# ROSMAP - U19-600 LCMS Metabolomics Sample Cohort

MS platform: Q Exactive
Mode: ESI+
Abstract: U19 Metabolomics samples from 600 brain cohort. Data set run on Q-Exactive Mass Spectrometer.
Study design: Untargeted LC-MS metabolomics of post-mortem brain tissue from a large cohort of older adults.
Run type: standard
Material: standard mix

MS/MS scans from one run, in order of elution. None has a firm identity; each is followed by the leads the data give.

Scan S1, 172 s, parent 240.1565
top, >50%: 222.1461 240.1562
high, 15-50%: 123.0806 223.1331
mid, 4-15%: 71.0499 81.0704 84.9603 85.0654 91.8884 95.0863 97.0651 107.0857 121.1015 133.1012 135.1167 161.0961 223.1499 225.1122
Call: Ranked ion formulas (unconfirmed): C11H23NNaO3+ 0.46. Neutral losses: H2O to 222.1461. Low-mass fragments fit 85.0654 C5H9O+.

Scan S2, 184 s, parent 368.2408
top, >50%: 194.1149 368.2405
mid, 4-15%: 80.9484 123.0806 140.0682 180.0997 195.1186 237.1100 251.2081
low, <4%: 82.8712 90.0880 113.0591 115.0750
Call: Tentative composition C18H35NNaO5+. This ion alone may not settle the call.
Annotated peaks: 368.2405 C18H35NNaO5+ precursor; 237.1100 C11H18NaO4+; 194.1149 C9H17NNaO2+; 180.0997 C8H15NNaO2+; 140.0682 C5H11NNaO2+; 123.0806 C8H11O+

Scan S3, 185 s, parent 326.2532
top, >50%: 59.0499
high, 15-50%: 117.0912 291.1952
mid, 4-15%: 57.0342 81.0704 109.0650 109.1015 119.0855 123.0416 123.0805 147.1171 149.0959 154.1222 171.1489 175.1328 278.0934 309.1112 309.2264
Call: [M+NH4]+ of C15H32O6; a weak lead is PPG (5), CC(O)COC(C)COC(C)COC(C)COC(C)CO or something close to it. Class: Organooxygen compounds.
Annotated peaks: 175.1328 C9H19O3+; 154.1222 C9H16NO+; 149.0959 C10H13O+; 147.1171 C11H15+; 123.0805 C8H11O+; 119.0855 C9H11+; 117.0912 C6H13O2+; 109.1015 C8H13+; 109.0650 C7H9O+; 81.0704 C6H9+; 59.0499 C3H7O+; 57.0342 C3H5O+
Possible structures for C15H32O6 [M+NH4]+ (probability): PPG (5), CC(O)COC(C)COC(C)COC(C)COC(C)CO 0.16; OCCCOCCCOCCCOCCCOCCCO 0.12; something else 0.72

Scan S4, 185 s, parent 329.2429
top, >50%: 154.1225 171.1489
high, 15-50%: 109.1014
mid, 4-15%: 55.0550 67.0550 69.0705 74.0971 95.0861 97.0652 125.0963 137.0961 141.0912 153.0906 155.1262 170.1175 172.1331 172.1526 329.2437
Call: Tentative composition C17H33N2O4+.
Annotated peaks: 329.2437 C17H33N2O4+ precursor; 172.1331 C9H18NO2+; 171.1489 C9H19N2O+; 170.1175 C9H16NO2+; 154.1225 C9H16NO+; 153.0906 C9H13O2+; 141.0912 C8H13O2+; 137.0961 C9H13O+; 125.0963 C8H13O+; 109.1014 C8H13+; 97.0652 C6H9O+; 95.0861 C7H11+; 74.0971 C4H12N+; 69.0705 C5H9+; 67.0550 C5H7+; 55.0550 C4H7+

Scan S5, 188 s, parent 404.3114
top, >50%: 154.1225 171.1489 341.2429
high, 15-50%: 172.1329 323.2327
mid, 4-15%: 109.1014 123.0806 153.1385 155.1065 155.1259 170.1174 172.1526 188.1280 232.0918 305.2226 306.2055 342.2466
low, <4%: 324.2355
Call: Tentative composition C20H42N3O5+.
Annotated peaks: 341.2429 C18H33N2O4+; 323.2327 C18H31N2O3+; 305.2226 C18H29N2O2+; 188.1280 C9H18NO3+; 172.1329 C9H18NO2+; 171.1489 C9H19N2O+; 170.1174 C9H16NO2+; 155.1065 C9H15O2+; 154.1225 C9H16NO+; 153.1385 C9H17N2+; 123.0806 C8H11O+; 109.1014 C8H13+

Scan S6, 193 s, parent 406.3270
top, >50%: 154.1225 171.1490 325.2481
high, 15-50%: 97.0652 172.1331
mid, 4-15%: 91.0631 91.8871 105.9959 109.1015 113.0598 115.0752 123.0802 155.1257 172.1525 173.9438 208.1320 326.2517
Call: Ranked ion formulas (unconfirmed): C20H44N3O5+ 0.78. If C20H44N3O5+: fragment formulas: 325.2481 C18H33N2O3+, 172.1331 C9H18NO2+, 171.1490 C9H19N2O+, 154.1225 C9H16NO+, 123.0802 C8H11O+, 115.0752 C6H11O2+, 113.0598 C6H9O2+, 109.1015 C8H13+, 97.0652 C6H9O+.

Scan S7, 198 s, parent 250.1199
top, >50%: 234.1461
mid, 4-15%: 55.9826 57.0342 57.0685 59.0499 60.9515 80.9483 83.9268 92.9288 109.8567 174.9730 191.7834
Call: Ion formula C12H21KNO2+; adduct and structure open. This ion alone may not settle the call. Some main peaks are unassigned, so the spectrum may be mixed.

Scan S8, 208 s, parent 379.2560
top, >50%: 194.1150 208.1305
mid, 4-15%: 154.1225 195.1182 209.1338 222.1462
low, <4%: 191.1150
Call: Tentative composition C19H36N2NaO4+.
Annotated peaks: 222.1462 C11H21NNaO2+; 208.1305 C10H19NNaO2+; 194.1150 C9H17NNaO2+; 154.1225 C9H16NO+

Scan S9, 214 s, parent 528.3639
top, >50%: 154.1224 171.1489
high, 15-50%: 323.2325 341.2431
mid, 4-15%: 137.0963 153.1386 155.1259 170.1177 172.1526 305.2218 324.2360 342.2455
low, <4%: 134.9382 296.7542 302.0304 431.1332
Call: Ranked ion formulas (unconfirmed): C27H50N3O7+ 0.16. Low-mass fragments fit 170.1177 C9H16NO2+, 154.1224 C9H16NO+.

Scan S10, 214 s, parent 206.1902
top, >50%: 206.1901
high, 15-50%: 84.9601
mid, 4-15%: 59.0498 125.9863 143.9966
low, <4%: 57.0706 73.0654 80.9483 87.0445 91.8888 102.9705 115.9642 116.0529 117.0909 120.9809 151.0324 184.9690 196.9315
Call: No confident match or formula.

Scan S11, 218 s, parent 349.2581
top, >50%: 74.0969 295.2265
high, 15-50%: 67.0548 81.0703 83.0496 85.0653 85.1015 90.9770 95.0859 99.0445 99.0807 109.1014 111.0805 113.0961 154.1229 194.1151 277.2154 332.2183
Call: Tentative composition C18H37O6+.
Annotated peaks: 295.2265 C18H31O3+; 113.0961 C7H13O+; 111.0805 C7H11O+; 109.1014 C8H13+; 99.0807 C6H11O+; 99.0445 C5H7O2+; 95.0859 C7H11+; 85.1015 C6H13+; 85.0653 C5H9O+; 83.0496 C5H7O+; 81.0703 C6H9+; 67.0548 C5H7+
Possible structures for C18H36O6 [M+H]+ (probability): 9,10,12,13-Tetrahydroxyoctadecanoic acid, CCCCCC(O)C(O)CC(O)C(O)CCCCCCCC(=O)O 0.21; Tetrasclerol E, CCCC(O)C(O)CCC(O)C(O)CCCCCCCCC(=O)O 0.04; 14,15,17,18-tetrahydroxyoctadecanoic acid, O=C(O)CCCCCCCCCCCCC(O)C(O)CC(O)CO 0.03; something else 0.72

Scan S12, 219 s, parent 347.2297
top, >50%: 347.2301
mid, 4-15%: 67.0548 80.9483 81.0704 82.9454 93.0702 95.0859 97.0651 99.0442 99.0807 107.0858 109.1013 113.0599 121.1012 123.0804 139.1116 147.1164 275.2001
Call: C18H32N2NaO3+; most likely C18H32N2O3 as [M+Na]+. No structure assigned. This ion alone may not settle the call.
Annotated peaks: 347.2301 C18H32N2NaO3+ precursor; 275.2001 C18H27O2+; 147.1164 C11H15+; 139.1116 C9H15O+; 123.0804 C8H11O+; 121.1012 C9H13+; 113.0599 C6H9O2+; 109.1013 C8H13+; 107.0858 C8H11+; 99.0807 C6H11O+; 99.0442 C5H7O2+; 97.0651 C6H9O+; 95.0859 C7H11+; 93.0702 C7H9+; 81.0704 C6H9+; 67.0548 C5H7+

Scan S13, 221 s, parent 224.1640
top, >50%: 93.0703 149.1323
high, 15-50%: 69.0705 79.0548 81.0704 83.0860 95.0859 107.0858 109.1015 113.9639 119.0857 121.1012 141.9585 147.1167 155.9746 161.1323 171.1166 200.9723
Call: Tentative composition C13H22NO2+.
Annotated peaks: 171.1166 C13H15+; 161.1323 C12H17+; 149.1323 C11H17+; 147.1167 C11H15+; 121.1012 C9H13+; 119.0857 C9H11+; 109.1015 C8H13+; 107.0858 C8H11+; 95.0859 C7H11+; 93.0703 C7H9+; 83.0860 C6H11+; 81.0704 C6H9+; 79.0548 C6H7+; 69.0705 C5H9+

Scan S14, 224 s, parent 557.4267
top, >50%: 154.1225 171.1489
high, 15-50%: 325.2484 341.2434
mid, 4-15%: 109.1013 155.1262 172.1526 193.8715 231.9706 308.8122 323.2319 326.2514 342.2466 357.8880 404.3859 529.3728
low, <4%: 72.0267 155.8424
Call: Ranked ion formulas (unconfirmed): C29H57N4O6+ 0.08. Low-mass fragments fit 154.1225 C9H16NO+, 109.1013 C8H13+.

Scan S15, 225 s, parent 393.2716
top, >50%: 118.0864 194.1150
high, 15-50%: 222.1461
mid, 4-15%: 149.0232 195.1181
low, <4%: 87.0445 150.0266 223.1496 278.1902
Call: Tentative composition C20H38N2NaO4+.
Annotated peaks: 222.1461 C11H21NNaO2+; 194.1150 C9H17NNaO2+; 149.0232 C8H5O3+; 118.0864 C5H12NO2+
